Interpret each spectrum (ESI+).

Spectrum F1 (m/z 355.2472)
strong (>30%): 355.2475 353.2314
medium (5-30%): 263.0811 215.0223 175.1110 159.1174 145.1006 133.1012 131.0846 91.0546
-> Tentative composition C20H35O5+. This scan alone may not settle the call. RT = 4.9 min.
Peak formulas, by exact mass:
  355.2475: precursor
  175.1110: C12H15O+ (loss of C8H20O4)
  159.1174: C12H15+ (loss of C8H20O5)
  145.1006: C11H13+
  133.1012: C10H13+
  131.0846: C10H11+
  91.0546: C7H7+

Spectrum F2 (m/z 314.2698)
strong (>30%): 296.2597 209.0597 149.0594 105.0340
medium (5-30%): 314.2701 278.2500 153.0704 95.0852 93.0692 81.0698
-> Composition C18H36NO3+; not identified further. This scan alone may not settle the call. RT = 4.9 min

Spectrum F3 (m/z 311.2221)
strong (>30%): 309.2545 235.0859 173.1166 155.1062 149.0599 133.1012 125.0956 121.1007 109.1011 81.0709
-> Likely formula C18H30O4 ([M+H]+, ion C18H31O4+). RT = 4.9 min.
Peak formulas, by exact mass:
  173.1166: C9H17O3+ (loss of C9H14O)
  155.1062: C9H15O2+ (loss of C9H16O2)
  149.0599: C9H9O2+ (loss of C9H22O2)
  133.1012: C10H13+ (loss of C8H18O4)
  125.0956: C8H13O+ (loss of C10H18O3)
  121.1007: C9H13+ (loss of C9H18O4)
  109.1011: C8H13+
  81.0709: C6H9+
Chance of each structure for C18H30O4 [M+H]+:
  25% Sterebin A, CC(=O)C=CC1C(C)(O)C(O)C(O)C2C(C)(C)CCCC21C
  75% not listed

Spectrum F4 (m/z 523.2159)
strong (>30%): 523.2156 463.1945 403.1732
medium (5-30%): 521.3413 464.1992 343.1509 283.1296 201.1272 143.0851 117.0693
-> Likely formula C24H36O11 ([M+Na]+, ion C24H36NaO11+). RT = 5.0 min.
Peak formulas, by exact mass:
  343.1509: C18H24NaO5+ (loss of C6H12O6)
  201.1272: C14H17O+
  143.0851: C11H11+
  117.0693: C9H9+

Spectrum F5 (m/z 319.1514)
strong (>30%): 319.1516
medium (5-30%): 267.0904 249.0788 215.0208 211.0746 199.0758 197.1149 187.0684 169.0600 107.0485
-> Tentative composition C16H24NaO5+. This spectrum alone may not be enough to confirm it. RT = 5.1 min

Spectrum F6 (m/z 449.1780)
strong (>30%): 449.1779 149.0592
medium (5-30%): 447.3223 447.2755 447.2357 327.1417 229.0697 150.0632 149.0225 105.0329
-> Tentative composition C21H30NaO9+. RT = 5.1 min.
Peak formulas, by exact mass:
  449.1779: precursor
  149.0592: C9H9O2+
  149.0225: C8H5O3+
  105.0329: C7H5O+

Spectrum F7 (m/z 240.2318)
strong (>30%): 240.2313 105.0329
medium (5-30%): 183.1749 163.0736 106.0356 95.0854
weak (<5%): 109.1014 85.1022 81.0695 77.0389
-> Tentative composition C15H30NO+. RT = 5.2 min

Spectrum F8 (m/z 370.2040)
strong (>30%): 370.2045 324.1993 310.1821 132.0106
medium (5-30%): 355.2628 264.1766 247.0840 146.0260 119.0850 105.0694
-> Tentative composition C19H32NO4S+. RT = 5.2 min.
Peak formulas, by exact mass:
  370.2045: precursor
  324.1993: C18H30NO2S+ (loss of CH2O2)
  310.1821: C17H28NO2S+ (loss of C2H4O2)
  146.0260: C5H8NO2S+
  132.0106: C4H6NO2S+
  119.0850: C9H11+
  105.0694: C8H9+

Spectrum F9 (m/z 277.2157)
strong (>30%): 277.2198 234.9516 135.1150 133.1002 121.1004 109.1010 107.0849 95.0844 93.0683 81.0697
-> Composition C18H29O2+; not identified further. RT = 5.2 min.
Peak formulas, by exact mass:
  135.1150: C10H15+ (loss of C8H14O2)
  133.1002: C10H13+ (loss of C8H16O2)
  121.1004: C9H13+ (loss of C9H16O2)
  109.1010: C8H13+ (loss of C10H16O2)
  107.0849: C8H11+ (loss of C10H18O2)
  95.0844: C7H11+ (loss of C11H18O2)
  93.0683: C7H9+ (loss of C11H20O2)
  81.0697: C6H9+ (loss of C12H20O2)

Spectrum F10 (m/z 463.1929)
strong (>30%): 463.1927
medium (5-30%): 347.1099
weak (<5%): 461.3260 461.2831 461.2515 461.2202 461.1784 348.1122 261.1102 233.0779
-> Likely formula C22H32O9 ([M+Na]+, ion C22H32NaO9+). RT = 5.3 min.
Peak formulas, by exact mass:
  463.1927: precursor
  347.1099: C16H20NaO7+ (loss of C6H12O2)

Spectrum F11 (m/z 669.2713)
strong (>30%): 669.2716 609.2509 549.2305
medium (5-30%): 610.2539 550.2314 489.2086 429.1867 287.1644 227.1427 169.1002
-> Likely formula C30H46O15 ([M+Na]+, ion C30H46NaO15+). RT = 5.3 min.
Peak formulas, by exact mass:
  669.2716: precursor
  489.2086: C24H34NaO9+ (loss of C6H12O6)
  429.1867: C22H30NaO7+
  287.1644: C18H23O3+
  227.1427: C16H19O+
  169.1002: C13H13+

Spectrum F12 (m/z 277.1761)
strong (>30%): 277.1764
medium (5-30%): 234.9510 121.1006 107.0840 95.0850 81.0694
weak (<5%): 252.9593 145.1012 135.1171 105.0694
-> Low-mass fragments fit 135.1171 C10H15+. RT = 5.3 min

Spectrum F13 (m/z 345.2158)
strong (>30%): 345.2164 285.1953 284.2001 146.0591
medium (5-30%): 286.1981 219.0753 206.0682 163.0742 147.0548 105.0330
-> Likely formula C20H28N2O3 ([M+H]+, ion C20H29N2O3+). RT = 5.3 min.
Peak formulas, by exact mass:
  345.2164: precursor
  285.1953: C18H25N2O+ (loss of C2H4O2)
  284.2001: C19H26NO+ (loss of CH3NO2)
  219.0753: C11H11N2O3+ (loss of C9H18)
  163.0742: C10H11O2+ (loss of C10H18N2O)
  147.0548: C8H7N2O+ (loss of C12H22O2)
  146.0591: C9H8NO+ (loss of C11H21NO2)
  105.0330: C7H5O+

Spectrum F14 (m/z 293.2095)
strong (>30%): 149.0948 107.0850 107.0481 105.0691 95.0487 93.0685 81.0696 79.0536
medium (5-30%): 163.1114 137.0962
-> Composition C18H29O3+; not identified further. This scan alone may not settle the call. RT = 5.4 min.
Peak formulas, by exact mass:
  163.1114: C11H15O+ (loss of C7H14O2)
  149.0948: C10H13O+ (loss of C8H16O2)
  137.0962: C9H13O+ (loss of C9H16O2)
  107.0850: C8H11+ (loss of C10H18O3)
  107.0481: C7H7O+ (loss of C11H22O2)
  105.0691: C8H9+ (loss of C10H20O3)
  95.0487: C6H7O+ (loss of C12H22O2)
  93.0685: C7H9+
  81.0696: C6H9+
  79.0536: C6H7+

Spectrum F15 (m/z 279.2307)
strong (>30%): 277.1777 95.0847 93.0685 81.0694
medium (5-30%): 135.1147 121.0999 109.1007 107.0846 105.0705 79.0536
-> Tentative composition C18H31O2+. This scan alone may not settle the call. RT = 5.5 min.
Peak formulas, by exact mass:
  135.1147: C10H15+ (loss of C8H16O2)
  121.0999: C9H13+ (loss of C9H18O2)
  109.1007: C8H13+ (loss of C10H18O2)
  107.0846: C8H11+ (loss of C10H20O2)
  105.0705: C8H9+ (loss of C10H22O2)
  95.0847: C7H11+ (loss of C11H20O2)
  93.0685: C7H9+ (loss of C11H22O2)
  81.0694: C6H9+ (loss of C12H22O2)
  79.0536: C6H7+

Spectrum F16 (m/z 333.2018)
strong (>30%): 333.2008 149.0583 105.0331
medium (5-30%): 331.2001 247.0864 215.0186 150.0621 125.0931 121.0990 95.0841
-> Tentative composition C18H30NaO4+. Another ion of the same compound would help confirm this. RT = 5.5 min.
Peak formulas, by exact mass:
  333.2008: precursor
  125.0931: C6H14NaO+
  105.0331: C7H5O+

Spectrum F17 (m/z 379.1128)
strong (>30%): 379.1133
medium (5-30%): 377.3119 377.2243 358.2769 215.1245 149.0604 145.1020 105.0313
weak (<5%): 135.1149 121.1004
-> No annotation. RT = 5.6 min

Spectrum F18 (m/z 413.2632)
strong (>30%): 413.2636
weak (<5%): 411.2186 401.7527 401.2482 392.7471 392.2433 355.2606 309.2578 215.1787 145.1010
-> Likely formula C24H38O4 ([M+Na]+, ion C24H38NaO4+). This scan alone may not settle the call. RT = 5.6 min.
Peak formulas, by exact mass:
  413.2636: precursor
  309.2578: C23H33+ (loss of CH5NaO4)
  145.1010: C11H13+
Chance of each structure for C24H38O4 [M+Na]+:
  18% 12-Ketolithocholic acid, CC(CCC(=O)O)C1CCC2C3CCC4CC(O)CCC4(C)C3CC(=O)C12C
  12% Apocholic acid, CC(CCC(=O)O)C1CCC2=C3CCC4CC(O)CCC4(C)C3CC(O)C21C
  9% 3beta,6beta-Dihydroxychol-4-en-24-oic Acid, CC(CCC(=O)O)C1CCC2C3CC(O)C4=CC(O)CCC4(C)C3CCC12C
  4% CC(CCC(=O)O)C1CCC2C3CC(=O)C4CC(O)CCC4(C)C3CCC12C
  3% 3beta-Hydroxy-11-oxo-5beta-cholan-24-oic Acid, CC(CCC(=O)O)C1CCC2C3CCC4CC(O)CCC4(C)C3C(=O)CC12C
  54% not listed

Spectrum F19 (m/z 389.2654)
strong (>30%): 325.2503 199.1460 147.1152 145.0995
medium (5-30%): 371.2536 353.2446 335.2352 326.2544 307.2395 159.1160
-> Composition C24H37O4+; not identified further. Class: Steroids and steroid derivatives. This scan alone may not settle the call. RT = 5.7 min.
Peak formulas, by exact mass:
  371.2536: C24H35O3+ (loss of H2O)
  353.2446: C24H33O2+ (loss of 2 H2O)
  335.2352: C24H31O+ (loss of 3 H2O)
  325.2503: C23H33O+ (loss of CH2O2 + H2O)
  307.2395: C23H31+ (loss of CH6O4)
  199.1460: C15H19+ (loss of C9H18O4)
  159.1160: C12H15+
  147.1152: C11H15+
  145.0995: C11H13+

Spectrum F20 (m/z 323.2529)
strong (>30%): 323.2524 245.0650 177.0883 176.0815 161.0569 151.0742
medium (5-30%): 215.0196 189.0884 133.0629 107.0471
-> Unassigned. RT = 5.8 min

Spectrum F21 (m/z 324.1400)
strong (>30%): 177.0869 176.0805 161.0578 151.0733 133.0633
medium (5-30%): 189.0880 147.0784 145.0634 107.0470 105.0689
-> Tentative composition C14H23NNaO6+. This scan alone may not settle the call. RT = 5.8 min.
Peak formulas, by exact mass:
  177.0869: C9H14NaO2+ (loss of C5H9NO4)

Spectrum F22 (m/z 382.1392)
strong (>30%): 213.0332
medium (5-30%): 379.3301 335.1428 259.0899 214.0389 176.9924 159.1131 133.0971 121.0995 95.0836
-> Not annotated. RT = 5.9 min

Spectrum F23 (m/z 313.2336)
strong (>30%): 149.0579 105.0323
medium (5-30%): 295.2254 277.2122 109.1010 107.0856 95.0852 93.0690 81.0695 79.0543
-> Losses from the precursor: 2 H2O to 277.2122. Low-mass fragments fit 107.0856 C8H11+. RT = 5.9 min

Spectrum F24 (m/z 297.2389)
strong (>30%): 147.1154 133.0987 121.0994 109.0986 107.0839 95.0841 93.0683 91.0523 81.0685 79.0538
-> Not annotated. RT = 5.9 min

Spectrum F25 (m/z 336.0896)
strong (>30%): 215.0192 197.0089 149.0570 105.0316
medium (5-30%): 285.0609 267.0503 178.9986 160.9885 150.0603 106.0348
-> Probably not a sample metabolite as such: calcium adduct ion, CaC11H22NO8+. RT = 6.0 min

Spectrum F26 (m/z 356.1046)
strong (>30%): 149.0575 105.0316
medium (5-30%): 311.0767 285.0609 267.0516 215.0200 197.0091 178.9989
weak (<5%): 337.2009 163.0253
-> Unknown. RT = 6.1 min

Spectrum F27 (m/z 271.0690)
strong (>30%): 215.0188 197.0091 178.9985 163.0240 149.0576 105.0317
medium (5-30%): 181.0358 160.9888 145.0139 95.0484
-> Formula candidates: C9H11N4O6+ (score 0.09, explains 83%). RT = 6.1 min

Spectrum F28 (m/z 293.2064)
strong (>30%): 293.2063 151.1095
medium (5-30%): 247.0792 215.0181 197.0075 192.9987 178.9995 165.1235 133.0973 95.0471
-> Tentative composition C16H30NaO3+. This scan alone may not settle the call. RT = 6.3 min.
Peak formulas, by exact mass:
  293.2063: precursor
  165.1235: C9H18NaO+ (loss of C7H12O2)

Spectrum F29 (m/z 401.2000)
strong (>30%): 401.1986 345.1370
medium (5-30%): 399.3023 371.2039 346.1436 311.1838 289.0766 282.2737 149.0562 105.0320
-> Losses from the precursor: C4H8 to 345.1370. RT = 6.3 min

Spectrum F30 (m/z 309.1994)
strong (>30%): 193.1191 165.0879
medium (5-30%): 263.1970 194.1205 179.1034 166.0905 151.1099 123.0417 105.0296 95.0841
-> Formula candidates: C13H29N2O6+ (score 0.51, explains 84%). If right, neutral C13H28N2O6, [M+H]+. Assuming C13H29N2O6+: main product ions: 263.1970 C12H27N2O4+, 193.1191 C7H17N2O4+, 179.1034 C6H15N2O4+, 165.0879 C5H13N2O4+, 151.1099 C10H15O+, 123.0417 C7H7O2+, 105.0296 C2H5N2O3+, 95.0841 C7H11+. RT = 6.4 min

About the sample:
Organism: Homo sapiens
MS platform: impact
Study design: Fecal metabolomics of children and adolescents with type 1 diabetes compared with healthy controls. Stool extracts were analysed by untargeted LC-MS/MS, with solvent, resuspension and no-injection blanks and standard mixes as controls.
Material: feces
Method: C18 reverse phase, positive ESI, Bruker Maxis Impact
Clinical group: healthy
Extract: methanol-water (1:1)
Project: SEED Grants - - Fecal
